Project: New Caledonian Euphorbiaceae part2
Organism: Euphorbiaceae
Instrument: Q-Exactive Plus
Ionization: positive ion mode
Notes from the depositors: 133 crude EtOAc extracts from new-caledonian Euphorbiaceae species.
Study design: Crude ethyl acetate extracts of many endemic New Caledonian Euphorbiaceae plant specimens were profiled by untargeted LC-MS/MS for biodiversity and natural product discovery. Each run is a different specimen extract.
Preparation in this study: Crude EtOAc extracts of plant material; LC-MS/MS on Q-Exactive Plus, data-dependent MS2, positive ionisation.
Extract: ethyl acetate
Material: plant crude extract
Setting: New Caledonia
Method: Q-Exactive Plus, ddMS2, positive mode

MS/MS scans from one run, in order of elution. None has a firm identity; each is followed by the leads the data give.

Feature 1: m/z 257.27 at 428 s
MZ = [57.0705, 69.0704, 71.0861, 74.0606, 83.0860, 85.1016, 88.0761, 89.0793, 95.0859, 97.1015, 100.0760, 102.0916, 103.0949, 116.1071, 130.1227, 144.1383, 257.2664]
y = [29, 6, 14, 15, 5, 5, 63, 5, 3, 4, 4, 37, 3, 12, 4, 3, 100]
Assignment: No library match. No formula scored well.

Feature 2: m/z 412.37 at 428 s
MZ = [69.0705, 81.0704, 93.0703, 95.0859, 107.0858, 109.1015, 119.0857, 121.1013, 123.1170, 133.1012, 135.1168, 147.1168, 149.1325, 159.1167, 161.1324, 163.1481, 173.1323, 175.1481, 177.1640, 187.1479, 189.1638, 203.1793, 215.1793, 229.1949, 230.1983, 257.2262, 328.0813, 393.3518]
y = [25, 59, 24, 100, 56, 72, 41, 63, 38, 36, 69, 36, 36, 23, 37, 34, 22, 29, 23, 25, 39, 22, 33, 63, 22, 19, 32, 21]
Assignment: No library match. No formula scored well. Low-mass fragments fit 173.1323 C13H17+, 163.1481 C12H19+, 161.1324 C12H17+, 159.1167 C12H15+, 149.1325 C11H17+, 147.1168 C11H15+, 135.1168 C10H15+, 133.1012 C10H13+, 123.1170 C9H15+, 119.0857 C9H11+, 109.1015 C8H13+, 107.0858 C8H11+, 95.0859 C7H11+, 93.0703 C7H9+, 81.0704 C6H9+.

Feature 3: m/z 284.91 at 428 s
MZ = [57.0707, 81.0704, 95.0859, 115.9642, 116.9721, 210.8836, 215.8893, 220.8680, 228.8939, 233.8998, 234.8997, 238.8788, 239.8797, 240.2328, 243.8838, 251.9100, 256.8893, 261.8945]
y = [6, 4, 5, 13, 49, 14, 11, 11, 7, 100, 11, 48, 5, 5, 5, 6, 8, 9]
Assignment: Reads as inorganic or metal-containing ion. Confidence 0.80.

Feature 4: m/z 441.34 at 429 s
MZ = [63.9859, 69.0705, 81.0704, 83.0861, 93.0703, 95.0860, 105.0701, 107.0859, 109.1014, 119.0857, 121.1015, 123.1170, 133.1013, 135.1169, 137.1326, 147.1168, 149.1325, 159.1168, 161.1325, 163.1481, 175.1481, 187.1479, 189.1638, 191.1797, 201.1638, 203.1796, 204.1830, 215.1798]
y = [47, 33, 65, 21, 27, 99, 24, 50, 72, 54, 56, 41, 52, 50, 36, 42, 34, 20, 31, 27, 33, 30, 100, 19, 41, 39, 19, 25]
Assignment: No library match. No formula scored well. Low-mass fragments fit 163.1481 C12H19+, 161.1325 C12H17+, 159.1168 C12H15+, 149.1325 C11H17+, 147.1168 C11H15+, 137.1326 C10H17+, 135.1169 C10H15+, 133.1013 C10H13+, 123.1170 C9H15+, 119.0857 C9H11+, 109.1014 C8H13+, 107.0859 C8H11+, 105.0701 C8H9+, 95.0860 C7H11+, 93.0703 C7H9+, 83.0861 C6H11+, 81.0704 C6H9+.

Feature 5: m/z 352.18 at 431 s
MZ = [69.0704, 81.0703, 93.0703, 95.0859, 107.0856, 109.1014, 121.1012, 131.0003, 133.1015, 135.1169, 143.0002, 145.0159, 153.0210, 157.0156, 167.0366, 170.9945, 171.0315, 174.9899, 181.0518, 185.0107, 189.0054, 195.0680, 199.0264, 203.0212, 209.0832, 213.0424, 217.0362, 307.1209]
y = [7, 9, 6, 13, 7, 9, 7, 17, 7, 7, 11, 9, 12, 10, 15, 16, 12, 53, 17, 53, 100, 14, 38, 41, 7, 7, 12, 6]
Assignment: Reads as metal adduct ion. Confidence 0.76.

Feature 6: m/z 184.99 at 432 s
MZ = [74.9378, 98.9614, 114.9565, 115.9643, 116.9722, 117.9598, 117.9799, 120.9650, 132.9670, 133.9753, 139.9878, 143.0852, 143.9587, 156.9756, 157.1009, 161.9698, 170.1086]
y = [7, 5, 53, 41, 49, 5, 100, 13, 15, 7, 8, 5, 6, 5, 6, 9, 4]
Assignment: Reads as inorganic or metal-containing ion. Confidence 0.80.

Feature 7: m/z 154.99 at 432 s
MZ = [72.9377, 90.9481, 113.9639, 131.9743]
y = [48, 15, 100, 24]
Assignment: Reads as inorganic or metal-containing ion. Confidence 0.80.

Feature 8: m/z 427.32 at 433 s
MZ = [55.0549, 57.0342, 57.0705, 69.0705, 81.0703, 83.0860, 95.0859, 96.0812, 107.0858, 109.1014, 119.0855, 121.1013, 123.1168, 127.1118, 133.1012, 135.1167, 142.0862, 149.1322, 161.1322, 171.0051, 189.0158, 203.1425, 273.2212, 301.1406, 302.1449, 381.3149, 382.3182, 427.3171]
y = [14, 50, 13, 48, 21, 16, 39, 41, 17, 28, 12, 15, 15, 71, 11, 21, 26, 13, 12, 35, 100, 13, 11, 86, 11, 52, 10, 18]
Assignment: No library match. No formula scored well. Low-mass fragments fit 161.1322 C12H17+, 142.0862 C7H12NO2+, 135.1167 C10H15+, 133.1012 C10H13+, 127.1118 C8H15O+, 123.1168 C9H15+, 119.0855 C9H11+, 109.1014 C8H13+, 107.0858 C8H11+, 96.0812 C6H10N+, 95.0859 C7H11+, 83.0860 C6H11+, 81.0703 C6H9+.

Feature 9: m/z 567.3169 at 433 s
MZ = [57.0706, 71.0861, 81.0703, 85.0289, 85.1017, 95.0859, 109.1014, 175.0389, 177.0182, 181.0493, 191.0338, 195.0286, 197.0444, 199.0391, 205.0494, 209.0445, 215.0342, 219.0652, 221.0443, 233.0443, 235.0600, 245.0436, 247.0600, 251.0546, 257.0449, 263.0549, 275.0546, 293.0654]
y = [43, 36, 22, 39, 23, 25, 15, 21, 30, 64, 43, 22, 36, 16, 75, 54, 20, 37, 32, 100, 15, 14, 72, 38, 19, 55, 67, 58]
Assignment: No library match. No formula scored well. Low-mass fragments fit 109.1014 C8H13+, 95.0859 C7H11+, 85.1017 C6H13+, 85.0289 C4H5O2+, 81.0703 C6H9+, 71.0861 C5H11+.

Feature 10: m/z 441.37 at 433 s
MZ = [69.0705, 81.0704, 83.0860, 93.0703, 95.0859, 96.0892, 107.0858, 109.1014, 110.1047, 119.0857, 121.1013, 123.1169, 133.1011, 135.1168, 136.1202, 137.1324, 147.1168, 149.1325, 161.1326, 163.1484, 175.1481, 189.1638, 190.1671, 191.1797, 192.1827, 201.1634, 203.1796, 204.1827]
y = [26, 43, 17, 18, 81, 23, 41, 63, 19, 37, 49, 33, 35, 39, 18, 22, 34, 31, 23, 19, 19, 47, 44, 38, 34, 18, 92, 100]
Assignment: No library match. No formula scored well. Low-mass fragments fit 163.1484 C12H19+, 161.1326 C12H17+, 149.1325 C11H17+, 147.1168 C11H15+, 137.1324 C10H17+, 135.1168 C10H15+, 133.1011 C10H13+, 123.1169 C9H15+, 119.0857 C9H11+, 109.1014 C8H13+, 107.0858 C8H11+, 95.0859 C7H11+, 93.0703 C7H9+, 83.0860 C6H11+, 81.0704 C6H9+.

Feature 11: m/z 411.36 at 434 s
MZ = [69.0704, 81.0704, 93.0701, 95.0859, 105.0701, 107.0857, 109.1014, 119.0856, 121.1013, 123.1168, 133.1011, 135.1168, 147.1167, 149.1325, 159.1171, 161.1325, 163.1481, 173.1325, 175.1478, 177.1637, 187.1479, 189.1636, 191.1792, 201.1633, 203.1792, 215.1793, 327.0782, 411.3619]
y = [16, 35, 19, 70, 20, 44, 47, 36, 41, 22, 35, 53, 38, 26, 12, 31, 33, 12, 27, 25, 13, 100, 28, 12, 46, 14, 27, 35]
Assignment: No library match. No formula scored well. Low-mass fragments fit 173.1325 C13H17+, 163.1481 C12H19+, 161.1325 C12H17+, 159.1171 C12H15+, 149.1325 C11H17+, 147.1167 C11H15+, 135.1168 C10H15+, 133.1011 C10H13+, 123.1168 C9H15+, 119.0856 C9H11+, 109.1014 C8H13+, 107.0857 C8H11+, 105.0701 C8H9+, 95.0859 C7H11+, 93.0701 C7H9+, 81.0704 C6H9+, 69.0704 C5H9+.

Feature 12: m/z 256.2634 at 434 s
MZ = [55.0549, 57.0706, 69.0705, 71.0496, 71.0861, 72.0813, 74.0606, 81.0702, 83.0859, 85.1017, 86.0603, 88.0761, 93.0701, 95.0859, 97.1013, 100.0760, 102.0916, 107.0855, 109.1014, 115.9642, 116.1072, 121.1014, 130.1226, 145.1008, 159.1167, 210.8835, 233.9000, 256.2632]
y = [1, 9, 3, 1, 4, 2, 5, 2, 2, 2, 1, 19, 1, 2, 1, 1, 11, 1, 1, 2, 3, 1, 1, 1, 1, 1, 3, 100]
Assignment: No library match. No formula scored well. Low-mass fragments fit 130.1226 C7H16NO+, 116.1072 C6H14NO+, 102.0916 C5H12NO+, 100.0760 C5H10NO+, 97.1013 C7H13+, 88.0761 C4H10NO+, 86.0603 C4H8NO+, 85.1017 C6H13+, 83.0859 C6H11+, 74.0606 C3H8NO+, 72.0813 C4H10N+, 71.0861 C5H11+, 71.0496 C4H7O+.

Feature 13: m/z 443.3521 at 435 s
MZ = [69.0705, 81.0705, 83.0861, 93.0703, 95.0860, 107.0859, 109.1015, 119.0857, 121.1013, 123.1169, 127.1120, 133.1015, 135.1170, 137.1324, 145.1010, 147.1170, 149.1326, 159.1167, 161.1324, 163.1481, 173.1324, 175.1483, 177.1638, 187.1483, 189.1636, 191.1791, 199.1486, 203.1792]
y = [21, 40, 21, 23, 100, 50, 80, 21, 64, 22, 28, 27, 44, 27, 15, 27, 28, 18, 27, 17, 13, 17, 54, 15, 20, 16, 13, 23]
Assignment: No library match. No formula scored well. Low-mass fragments fit 173.1324 C13H17+, 163.1481 C12H19+, 161.1324 C12H17+, 159.1167 C12H15+, 149.1326 C11H17+, 147.1170 C11H15+, 145.1010 C11H13+, 137.1324 C10H17+, 135.1170 C10H15+, 133.1015 C10H13+, 127.1120 C8H15O+, 123.1169 C9H15+, 119.0857 C9H11+, 109.1015 C8H13+, 107.0859 C8H11+, 95.0860 C7H11+, 93.0703 C7H9+.

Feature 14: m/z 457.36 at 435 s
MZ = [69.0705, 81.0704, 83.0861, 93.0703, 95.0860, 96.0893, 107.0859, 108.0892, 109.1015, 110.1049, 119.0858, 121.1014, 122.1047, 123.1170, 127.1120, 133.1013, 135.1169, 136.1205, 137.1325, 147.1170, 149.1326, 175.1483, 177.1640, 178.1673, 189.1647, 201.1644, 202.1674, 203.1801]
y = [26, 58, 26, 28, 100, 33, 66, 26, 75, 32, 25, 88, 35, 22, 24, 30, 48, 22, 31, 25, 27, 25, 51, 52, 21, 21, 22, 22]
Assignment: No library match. No formula scored well. Low-mass fragments fit 149.1326 C11H17+, 147.1170 C11H15+, 137.1325 C10H17+, 135.1169 C10H15+, 133.1013 C10H13+, 127.1120 C8H15O+, 123.1170 C9H15+, 119.0858 C9H11+, 109.1015 C8H13+, 107.0859 C8H11+, 95.0860 C7H11+, 93.0703 C7H9+, 83.0861 C6H11+, 81.0704 C6H9+.

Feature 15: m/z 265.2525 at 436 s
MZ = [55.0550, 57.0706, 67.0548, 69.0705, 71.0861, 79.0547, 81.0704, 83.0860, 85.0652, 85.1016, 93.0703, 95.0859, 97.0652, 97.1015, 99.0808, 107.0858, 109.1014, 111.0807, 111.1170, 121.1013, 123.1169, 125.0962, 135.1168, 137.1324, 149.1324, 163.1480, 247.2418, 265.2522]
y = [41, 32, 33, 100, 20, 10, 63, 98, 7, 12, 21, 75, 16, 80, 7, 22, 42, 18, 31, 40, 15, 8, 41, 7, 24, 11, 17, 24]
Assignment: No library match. No formula scored well. Low-mass fragments fit 163.1480 C12H19+, 149.1324 C11H17+, 137.1324 C10H17+, 135.1168 C10H15+, 125.0962 C8H13O+, 123.1169 C9H15+, 111.1170 C8H15+, 111.0807 C7H11O+, 109.1014 C8H13+, 107.0858 C8H11+, 99.0808 C6H11O+, 97.1015 C7H13+, 97.0652 C6H9O+, 95.0859 C7H11+, 93.0703 C7H9+, 85.1016 C6H13+, 85.0652 C5H9O+, 83.0860 C6H11+, 81.0704 C6H9+, 79.0547 C6H7+.

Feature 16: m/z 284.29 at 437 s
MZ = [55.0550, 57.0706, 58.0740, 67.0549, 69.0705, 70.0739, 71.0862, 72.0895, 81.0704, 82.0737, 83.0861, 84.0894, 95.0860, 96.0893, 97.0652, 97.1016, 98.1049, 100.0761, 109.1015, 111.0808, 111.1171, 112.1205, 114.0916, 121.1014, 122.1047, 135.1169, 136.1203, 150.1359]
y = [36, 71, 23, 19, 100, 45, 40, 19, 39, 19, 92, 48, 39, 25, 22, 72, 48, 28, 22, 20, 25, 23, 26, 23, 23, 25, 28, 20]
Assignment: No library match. No formula scored well. Low-mass fragments fit 83.0861 C6H11+, 81.0704 C6H9+.

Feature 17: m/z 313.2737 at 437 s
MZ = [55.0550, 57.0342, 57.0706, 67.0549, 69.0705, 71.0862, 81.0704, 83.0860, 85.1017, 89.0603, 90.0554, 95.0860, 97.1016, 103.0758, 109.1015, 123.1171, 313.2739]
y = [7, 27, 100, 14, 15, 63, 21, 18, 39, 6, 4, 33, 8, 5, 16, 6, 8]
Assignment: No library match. No formula scored well. Low-mass fragments fit 123.1171 C9H15+, 109.1015 C8H13+, 97.1016 C7H13+, 95.0860 C7H11+, 89.0603 C4H9O2+, 85.1017 C6H13+, 83.0860 C6H11+, 81.0704 C6H9+.

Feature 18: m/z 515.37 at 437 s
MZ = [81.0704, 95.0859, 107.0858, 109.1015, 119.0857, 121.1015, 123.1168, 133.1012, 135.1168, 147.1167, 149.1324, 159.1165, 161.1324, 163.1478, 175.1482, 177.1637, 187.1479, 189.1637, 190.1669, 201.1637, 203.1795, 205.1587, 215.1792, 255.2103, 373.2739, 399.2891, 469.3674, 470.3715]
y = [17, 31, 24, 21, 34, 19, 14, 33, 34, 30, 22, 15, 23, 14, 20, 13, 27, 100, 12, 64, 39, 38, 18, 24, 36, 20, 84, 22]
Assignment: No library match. No formula scored well. Low-mass fragments fit 161.1324 C12H17+, 159.1165 C12H15+, 149.1324 C11H17+, 147.1167 C11H15+, 135.1168 C10H15+, 133.1012 C10H13+, 123.1168 C9H15+, 119.0857 C9H11+, 109.1015 C8H13+, 107.0858 C8H11+, 95.0859 C7H11+, 81.0704 C6H9+.

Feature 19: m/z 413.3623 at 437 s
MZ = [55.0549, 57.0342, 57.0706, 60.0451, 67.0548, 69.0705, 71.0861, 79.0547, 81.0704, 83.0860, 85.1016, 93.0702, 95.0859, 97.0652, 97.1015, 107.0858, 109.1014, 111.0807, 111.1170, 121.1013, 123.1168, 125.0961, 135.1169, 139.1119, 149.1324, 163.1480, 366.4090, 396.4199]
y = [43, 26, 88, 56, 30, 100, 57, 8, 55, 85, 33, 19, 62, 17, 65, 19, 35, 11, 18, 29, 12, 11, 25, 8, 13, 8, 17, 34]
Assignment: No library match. No formula scored well. Low-mass fragments fit 163.1480 C12H19+, 149.1324 C11H17+, 139.1119 C9H15O+, 135.1169 C10H15+, 125.0961 C8H13O+, 123.1168 C9H15+, 111.1170 C8H15+, 111.0807 C7H11O+, 109.1014 C8H13+, 107.0858 C8H11+, 97.1015 C7H13+, 97.0652 C6H9O+, 95.0859 C7H11+, 93.0702 C7H9+, 85.1016 C6H13+, 83.0860 C6H11+, 81.0704 C6H9+, 79.0547 C6H7+, 71.0861 C5H11+.
